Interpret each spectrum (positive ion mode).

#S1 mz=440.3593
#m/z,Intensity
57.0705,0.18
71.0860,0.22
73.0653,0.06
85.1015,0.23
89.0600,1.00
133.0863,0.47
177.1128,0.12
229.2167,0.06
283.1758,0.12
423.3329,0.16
[M+NH4]+ of C22H46O7; a weak lead is CCCCCCCCCCOCCOCCOCCOCCOCCOCCO or something close to it. Likely class: Organooxygen compounds. RT 585 s.
Ranked candidates for C22H46O7 [M+NH4]+: CCCCCCCCCCOCCOCCOCCOCCOCCOCCO 64% | CC(C)CCCCCCCOCCOCCOCCOCCOCCOCCO 6% | something else 30%
Peak assignments: 57.0705 = C4H9+ | 71.0860 = C5H11+ | 73.0653 = C4H9O+ | 85.1015 = C6H13+ | 89.0600 = C4H9O2+ | 133.0863 = C6H13O3+ | 177.1128 = C8H17O4+ | 229.2167 = C14H29O2+ | 283.1758 = C12H27O7+ loss of C10H23N | 423.3329 = C22H47O7+ loss of NH3

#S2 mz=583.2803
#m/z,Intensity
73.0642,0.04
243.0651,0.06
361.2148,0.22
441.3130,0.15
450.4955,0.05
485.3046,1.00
Best ion formula, uncertain: C31H45NaO7P+. Likely class: Macrolides and analogues. RT 603 s.
Peak assignments: 73.0642 = C4H9O+ | 243.0651 = C14H11O4+ | 441.3130 = C30H42NaO+ loss of CH3O6P | 485.3046 = C31H42NaO3+ loss of H3PO4

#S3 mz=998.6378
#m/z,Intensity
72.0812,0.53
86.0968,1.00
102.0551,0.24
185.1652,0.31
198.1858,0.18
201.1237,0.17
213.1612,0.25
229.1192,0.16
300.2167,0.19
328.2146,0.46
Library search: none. No formula scored well. By mass alone: 102.0551 C4H8NO2+, 86.0968 C5H12N+, 72.0812 C4H10N+. RT 626 s.

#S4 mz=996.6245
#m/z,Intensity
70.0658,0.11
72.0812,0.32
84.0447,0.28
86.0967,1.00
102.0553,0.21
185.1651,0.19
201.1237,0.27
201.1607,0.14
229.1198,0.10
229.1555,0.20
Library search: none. No formula scored well. By mass alone: 102.0553 C4H8NO2+, 86.0967 C5H12N+, 84.0447 C4H6NO+, 72.0812 C4H10N+, 70.0658 C4H8N+. RT 624 s.

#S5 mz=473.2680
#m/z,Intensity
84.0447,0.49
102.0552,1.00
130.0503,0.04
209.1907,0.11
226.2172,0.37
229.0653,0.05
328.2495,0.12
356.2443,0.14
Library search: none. Tentative formulas, best first: C23H41N2O6S+ (score 0.14, explains 100%). By mass alone: 102.0552 C4H8NO2+, 84.0447 C4H6NO+. RT 569 s.

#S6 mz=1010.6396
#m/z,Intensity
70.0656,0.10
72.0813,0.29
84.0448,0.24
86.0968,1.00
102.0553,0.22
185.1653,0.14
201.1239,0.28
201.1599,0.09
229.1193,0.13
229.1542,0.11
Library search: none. No formula scored well. By mass alone: 102.0553 C4H8NO2+, 86.0968 C5H12N+, 84.0448 C4H6NO+, 72.0813 C4H10N+, 70.0656 C4H8N+. RT 637 s.

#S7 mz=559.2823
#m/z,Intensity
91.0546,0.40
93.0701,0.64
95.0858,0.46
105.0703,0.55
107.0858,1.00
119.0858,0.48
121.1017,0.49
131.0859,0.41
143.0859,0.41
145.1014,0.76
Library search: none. Tentative formulas, best first: C31H44O7P+ (score 0.35, explains 100%); C33H39N2O6+ (score 0.26, explains 100%). By mass alone: 145.1014 C11H13+, 143.0859 C11H11+, 131.0859 C10H11+, 121.1017 C9H13+, 119.0858 C9H11+, 107.0858 C8H11+, 105.0703 C8H9+, 95.0858 C7H11+, 93.0701 C7H9+, 91.0546 C7H7+. RT 592 s.

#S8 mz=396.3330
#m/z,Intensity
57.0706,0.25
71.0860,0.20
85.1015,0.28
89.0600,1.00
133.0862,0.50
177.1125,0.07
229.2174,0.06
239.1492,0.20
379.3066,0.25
[M+NH4]+ of C20H42O6; a weak lead is 2-[2-[2-[2-(2-decoxyethoxy)ethoxy]ethoxy]ethoxy]ethanol, CCCCCCCCCCOCCOCCOCCOCCOCCO or something close to it. Likely class: Organooxygen compounds. RT 585 s.
Ranked candidates for C20H42O6 [M+NH4]+: 2-[2-[2-[2-(2-decoxyethoxy)ethoxy]ethoxy]ethoxy]ethanol, CCCCCCCCCCOCCOCCOCCOCCOCCO 52% | CCCCC(C)CCCCOCCOCCOCCOCCOCCO 6% | CCCCCCC(C)CCOCCOCCOCCOCCOCCO 5% | CC(C)CCCCCCCOCCOCCOCCOCCOCCO 4% | CCCCCC(C)CCCOCCOCCOCCOCCOCCO 4% | something else 29%
Peak assignments: 57.0706 = C4H9+ | 71.0860 = C5H11+ | 85.1015 = C6H13+ | 89.0600 = C4H9O2+ | 133.0862 = C6H13O3+ | 177.1125 = C8H17O4+ | 239.1492 = C10H23O6+ loss of C10H23N | 379.3066 = C20H43O6+ loss of NH3

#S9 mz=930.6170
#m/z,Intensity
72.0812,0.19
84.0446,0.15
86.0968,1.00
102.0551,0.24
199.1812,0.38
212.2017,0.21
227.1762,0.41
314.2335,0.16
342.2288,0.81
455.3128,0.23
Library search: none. No formula scored well. By mass alone: 102.0551 C4H8NO2+, 86.0968 C5H12N+, 84.0446 C4H6NO+, 72.0812 C4H10N+. RT 615 s.

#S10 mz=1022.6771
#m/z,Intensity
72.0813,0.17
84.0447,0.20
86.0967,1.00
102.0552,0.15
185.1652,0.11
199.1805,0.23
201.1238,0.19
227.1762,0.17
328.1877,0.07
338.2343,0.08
Ion C52H92N7O13+, likely [M+H]+ of C52H91N7O13; structure open. Likely class: Peptidomimetics. RT 590 s.
Ranked candidates for C52H91N7O13 [M+H]+: Surfactin B, CC(C)CCCCCCCCC1CC(=O)NC(CCC(=O)O)C(=O)NC(CC(C)C)C(=O)NC(CC(C)C)C(=O)NC(C(C)C)C(=O)NC(CC(=O)O)C(=O)NC(CC(C)C)C(=O)NC(CC(C)C)C(=O)O1 30% | CCC(C)CCCCCCCC1CC(=O)NC(CCC(=O)O)C(=O)NC(CC(C)C)C(=O)NC(CC(C)C)C(=O)NC(C(C)C)C(=O)NC(CC(=O)O)C(=O)NC(CC(C)C)C(=O)NC(CC(C)C)C(=O)O1 13% | CCC(C)C1NC(=O)C(CC(C)C)NC(=O)C(CC(=O)O)NC(=O)C(C(C)C)NC(=O)C(CC(C)C)NC(=O)C(CC(C)C)NC(=O)C(CCC(=O)O)NC(=O)CC(CCCCCCCCC(C)C)OC1=O 12% | Surfactin, CCCCCCCCCCCC1CC(=O)NC(CCC(=O)O)C(=O)NC(CC(C)C)C(=O)NC(CC(C)C)C(=O)NC(C(C)C)C(=O)NC(CC(=O)O)C(=O)NC(CC(C)C)C(=O)NC(CC(C)C)C(=O)O1 10% | something else 35%
Peak assignments: 72.0813 = C4H10N+ | 84.0447 = C4H6NO+ | 86.0967 = C5H12N+ | 102.0552 = C4H8NO2+ | 185.1652 = C10H21N2O+ | 199.1805 = C11H23N2O+ | 201.1238 = C9H17N2O3+ | 227.1762 = C12H23N2O2+

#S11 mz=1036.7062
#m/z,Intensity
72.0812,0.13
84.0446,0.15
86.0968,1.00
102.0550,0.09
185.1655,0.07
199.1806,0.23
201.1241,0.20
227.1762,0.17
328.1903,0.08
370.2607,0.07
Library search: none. No formula scored well. By mass alone: 102.0550 C4H8NO2+, 86.0968 C5H12N+, 84.0446 C4H6NO+, 72.0812 C4H10N+. RT 605 s.

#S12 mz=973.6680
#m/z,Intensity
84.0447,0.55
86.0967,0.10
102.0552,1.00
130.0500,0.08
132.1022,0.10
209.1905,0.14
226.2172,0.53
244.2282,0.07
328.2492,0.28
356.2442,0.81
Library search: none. No formula scored well. By mass alone: 132.1022 C6H14NO2+, 130.0500 C5H8NO3+, 102.0552 C4H8NO2+, 86.0967 C5H12N+, 84.0447 C4H6NO+. RT 590 s.

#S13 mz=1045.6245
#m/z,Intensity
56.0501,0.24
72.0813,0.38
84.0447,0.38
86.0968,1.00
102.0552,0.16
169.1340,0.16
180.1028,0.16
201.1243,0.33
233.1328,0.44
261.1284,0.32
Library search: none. No formula scored well. By mass alone: 169.1340 C9H17N2O+, 102.0552 C4H8NO2+, 86.0968 C5H12N+, 84.0447 C4H6NO+, 72.0813 C4H10N+, 56.0501 C3H6N+. RT 617 s.

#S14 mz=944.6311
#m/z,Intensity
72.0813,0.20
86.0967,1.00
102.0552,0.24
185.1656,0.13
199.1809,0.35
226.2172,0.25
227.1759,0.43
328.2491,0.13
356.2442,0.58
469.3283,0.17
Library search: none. No formula scored well. By mass alone: 102.0552 C4H8NO2+, 86.0967 C5H12N+, 72.0813 C4H10N+. RT 628 s.

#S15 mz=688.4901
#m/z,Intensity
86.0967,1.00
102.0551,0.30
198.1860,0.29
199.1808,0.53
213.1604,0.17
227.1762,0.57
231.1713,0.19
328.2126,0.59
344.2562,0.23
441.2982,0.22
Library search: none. No formula scored well. By mass alone: 102.0551 C4H8NO2+, 86.0967 C5H12N+. RT 599 s.

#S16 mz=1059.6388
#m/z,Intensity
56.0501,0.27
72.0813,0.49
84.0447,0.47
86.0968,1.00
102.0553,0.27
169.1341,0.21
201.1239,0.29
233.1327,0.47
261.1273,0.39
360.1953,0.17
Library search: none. No formula scored well. By mass alone: 169.1341 C9H17N2O+, 102.0553 C4H8NO2+, 86.0968 C5H12N+, 84.0447 C4H6NO+, 72.0813 C4H10N+, 56.0501 C3H6N+. RT 631 s.

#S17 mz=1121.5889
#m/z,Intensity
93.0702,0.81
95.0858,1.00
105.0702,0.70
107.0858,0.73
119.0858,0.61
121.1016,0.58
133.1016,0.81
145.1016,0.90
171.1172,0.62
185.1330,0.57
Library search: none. No formula scored well. By mass alone: 171.1172 C13H15+, 145.1016 C11H13+, 133.1016 C10H13+, 121.1016 C9H13+, 119.0858 C9H11+, 107.0858 C8H11+, 105.0702 C8H9+, 95.0858 C7H11+, 93.0702 C7H9+. RT 595 s.

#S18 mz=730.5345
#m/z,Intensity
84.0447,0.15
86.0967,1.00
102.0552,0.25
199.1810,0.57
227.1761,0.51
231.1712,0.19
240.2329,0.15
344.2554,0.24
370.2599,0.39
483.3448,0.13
Best ion formula, uncertain: C37H72N5O9+. RT 635 s.
Peak assignments: 84.0447 = C4H6NO+ | 86.0967 = C5H12N+ | 102.0552 = C4H8NO2+ | 199.1810 = C11H23N2O+ | 227.1761 = C12H23N2O2+ | 231.1712 = C11H23N2O3+ | 240.2329 = C15H30NO+ | 344.2554 = C17H34N3O4+ | 483.3448 = C26H47N2O6+

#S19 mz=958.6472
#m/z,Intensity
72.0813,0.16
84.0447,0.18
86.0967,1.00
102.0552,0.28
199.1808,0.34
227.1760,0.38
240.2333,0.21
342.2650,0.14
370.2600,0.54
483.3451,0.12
Best ion formula, uncertain: C47H88N7O13+. This ion alone may not settle the call. RT 634 s.
Peak assignments: 72.0813 = C4H10N+ | 84.0447 = C4H6NO+ | 86.0967 = C5H12N+ | 102.0552 = C4H8NO2+ | 199.1808 = C11H23N2O+ | 227.1760 = C12H23N2O2+ | 240.2333 = C15H30NO+

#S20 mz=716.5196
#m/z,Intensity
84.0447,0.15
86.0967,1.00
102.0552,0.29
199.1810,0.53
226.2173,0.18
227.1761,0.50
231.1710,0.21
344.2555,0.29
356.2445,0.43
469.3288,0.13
Best ion formula, uncertain: C36H70N5O9+. This ion alone may not settle the call. RT 627 s.
Peak assignments: 84.0447 = C4H6NO+ | 86.0967 = C5H12N+ | 102.0552 = C4H8NO2+ | 199.1810 = C11H23N2O+ | 226.2173 = C14H28NO+ | 227.1761 = C12H23N2O2+ | 231.1710 = C11H23N2O3+ | 344.2555 = C17H34N3O4+ | 469.3288 = C25H45N2O6+

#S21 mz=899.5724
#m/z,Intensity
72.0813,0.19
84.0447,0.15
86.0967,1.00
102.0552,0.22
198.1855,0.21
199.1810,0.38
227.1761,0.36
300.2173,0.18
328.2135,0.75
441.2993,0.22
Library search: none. No formula scored well. By mass alone: 102.0552 C4H8NO2+, 86.0967 C5H12N+, 84.0447 C4H6NO+, 72.0813 C4H10N+. RT 601 s.

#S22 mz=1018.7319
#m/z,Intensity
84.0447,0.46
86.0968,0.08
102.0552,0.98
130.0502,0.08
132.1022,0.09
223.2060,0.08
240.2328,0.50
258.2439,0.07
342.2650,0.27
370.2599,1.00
Ion C52H100N5O14+, likely [2M+NH4]+ of C26H48N2O7; structure open. This ion alone may not settle the call. RT 606 s.
Peak assignments: 84.0447 = C4H6NO+ | 86.0968 = C5H12N+ | 102.0552 = C4H8NO2+ | 130.0502 = C5H8NO3+ | 132.1022 = C6H14NO2+ | 223.2060 = C15H27O+ | 240.2328 = C15H30NO+ | 258.2439 = C15H32NO2+

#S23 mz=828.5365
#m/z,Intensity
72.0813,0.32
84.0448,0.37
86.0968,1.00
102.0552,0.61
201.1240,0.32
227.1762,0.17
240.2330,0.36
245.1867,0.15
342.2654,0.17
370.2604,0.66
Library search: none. No formula scored well. By mass alone: 102.0552 C4H8NO2+, 86.0968 C5H12N+, 84.0448 C4H6NO+, 72.0813 C4H10N+. RT 620 s.

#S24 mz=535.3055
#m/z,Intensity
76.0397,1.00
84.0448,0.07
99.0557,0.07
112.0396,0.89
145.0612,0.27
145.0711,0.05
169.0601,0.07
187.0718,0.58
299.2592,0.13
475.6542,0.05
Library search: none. No formula scored well. By mass alone: 145.0612 C5H9N2O3+, 112.0396 C5H6NO2+, 99.0557 C4H7N2O+, 84.0448 C4H6NO+, 76.0397 C2H6NO2+. RT 591 s.

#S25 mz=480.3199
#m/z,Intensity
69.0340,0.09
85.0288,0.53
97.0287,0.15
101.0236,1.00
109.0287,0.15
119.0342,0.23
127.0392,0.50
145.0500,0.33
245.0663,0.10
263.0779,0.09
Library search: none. No formula scored well. By mass alone: 145.0500 C6H9O4+, 127.0392 C6H7O3+, 109.0287 C6H5O2+, 101.0236 C4H5O3+, 97.0287 C5H5O2+, 85.0288 C4H5O2+, 69.0340 C4H5O+. RT 570 s.

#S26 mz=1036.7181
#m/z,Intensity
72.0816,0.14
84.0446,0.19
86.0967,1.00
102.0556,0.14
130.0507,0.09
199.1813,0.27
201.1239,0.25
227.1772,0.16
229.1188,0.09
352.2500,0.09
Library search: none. No formula scored well. By mass alone: 130.0507 C5H8NO3+, 102.0556 C4H8NO2+, 86.0967 C5H12N+, 84.0446 C4H6NO+, 72.0816 C4H10N+. RT 608 s.

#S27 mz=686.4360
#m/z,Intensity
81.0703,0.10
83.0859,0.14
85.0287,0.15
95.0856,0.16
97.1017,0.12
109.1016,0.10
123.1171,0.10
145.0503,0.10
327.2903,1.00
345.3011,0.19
Best ion formula, uncertain: C32H64NO14+. RT 592 s.
Peak assignments: 81.0703 = C6H9+ | 83.0859 = C6H11+ | 85.0287 = C4H5O2+ | 95.0856 = C7H11+ | 97.1017 = C7H13+ | 109.1016 = C8H13+ | 123.1171 = C9H15+ | 145.0503 = C6H9O4+ | 327.2903 = C20H39O3+ | 345.3011 = C20H41O4+

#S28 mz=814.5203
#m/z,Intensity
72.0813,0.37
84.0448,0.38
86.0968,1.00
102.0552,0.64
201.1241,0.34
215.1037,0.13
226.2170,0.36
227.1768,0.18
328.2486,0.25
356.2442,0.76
Likely Tri(butoxyethyl)phosphate, CCCCOCCOP(=O)(OCCOCCCC)OCCOCCCC (C18H39O7P, [2M+NH4]+). This ion alone may not settle the call. RT 611 s.
Peak assignments: 72.0813 = C4H10N+ | 84.0448 = C4H6NO+ | 86.0968 = C5H12N+ | 102.0552 = C4H8NO2+ | 226.2170 = C14H28NO+ | 328.2486 = C18H34NO4+ | 356.2442 = C19H34NO5+

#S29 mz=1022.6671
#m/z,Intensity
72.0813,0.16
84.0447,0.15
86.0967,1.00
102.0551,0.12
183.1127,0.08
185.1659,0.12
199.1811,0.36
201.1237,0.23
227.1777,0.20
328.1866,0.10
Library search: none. No formula scored well. By mass alone: 102.0551 C4H8NO2+, 86.0967 C5H12N+, 84.0447 C4H6NO+, 72.0813 C4H10N+. RT 617 s.

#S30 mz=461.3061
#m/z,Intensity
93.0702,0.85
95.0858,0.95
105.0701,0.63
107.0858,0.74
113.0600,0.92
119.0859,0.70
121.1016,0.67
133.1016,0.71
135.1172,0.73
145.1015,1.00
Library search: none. Tentative formulas, best first: C31H41O3+ (score 0.83, explains 100%). The first would be C31H40O3 as [M+H]+. If C31H41O3+: fragment formulas: 145.1015 C11H13+, 135.1172 C10H15+, 133.1016 C10H13+, 121.1016 C9H13+, 119.0859 C9H11+, 113.0600 C6H9O2+, 107.0858 C8H11+, 105.0701 C8H9+, 95.0858 C7H11+, 93.0702 C7H9+. RT 626 s.

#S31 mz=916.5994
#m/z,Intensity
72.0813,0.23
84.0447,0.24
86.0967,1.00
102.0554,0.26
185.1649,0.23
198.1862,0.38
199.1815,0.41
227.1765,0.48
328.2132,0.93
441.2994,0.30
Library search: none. No formula scored well. By mass alone: 102.0554 C4H8NO2+, 86.0967 C5H12N+, 84.0447 C4H6NO+, 72.0813 C4H10N+. RT 602 s.

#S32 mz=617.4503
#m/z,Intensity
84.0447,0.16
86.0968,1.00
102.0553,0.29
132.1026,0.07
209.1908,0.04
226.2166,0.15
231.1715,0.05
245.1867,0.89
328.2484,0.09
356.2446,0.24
Best ion formula, uncertain: C31H61N4O8+. This ion alone may not settle the call. RT 619 s.
Peak assignments: 84.0447 = C4H6NO+ | 86.0968 = C5H12N+ | 102.0553 = C4H8NO2+ | 132.1026 = C6H14NO2+ | 209.1908 = C14H25O+ | 226.2166 = C14H28NO+ | 231.1715 = C11H23N2O3+ | 245.1867 = C12H25N2O3+ | 328.2484 = C18H34NO4+ | 356.2446 = C19H34NO5+

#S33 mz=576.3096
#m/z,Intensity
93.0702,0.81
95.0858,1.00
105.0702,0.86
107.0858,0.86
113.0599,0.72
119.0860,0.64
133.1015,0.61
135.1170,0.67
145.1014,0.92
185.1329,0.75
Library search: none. Tentative formulas, best first: C31H47NO7P+ (score 0.42, explains 100%). By mass alone: 145.1014 C11H13+, 135.1170 C10H15+, 133.1015 C10H13+, 119.0860 C9H11+, 113.0599 C6H9O2+, 107.0858 C8H11+, 105.0702 C8H9+, 95.0858 C7H11+, 93.0702 C7H9+. RT 624 s.

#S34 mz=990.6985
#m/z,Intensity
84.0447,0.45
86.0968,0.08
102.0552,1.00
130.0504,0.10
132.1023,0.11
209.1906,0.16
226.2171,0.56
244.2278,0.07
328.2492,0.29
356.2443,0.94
Ion C50H96N5O14+, likely [2M+NH4]+ of C25H46N2O7; structure open. Likely class: Carboxylic acids and derivatives. This ion alone may not settle the call. RT 589 s.
Peak assignments: 84.0447 = C4H6NO+ | 86.0968 = C5H12N+ | 102.0552 = C4H8NO2+ | 130.0504 = C5H8NO3+ | 132.1023 = C6H14NO2+ | 209.1906 = C14H25O+ | 226.2171 = C14H28NO+ | 244.2278 = C14H30NO2+

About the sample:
Source given for the study: AH 48
Acquired on: Q Exactive
Study: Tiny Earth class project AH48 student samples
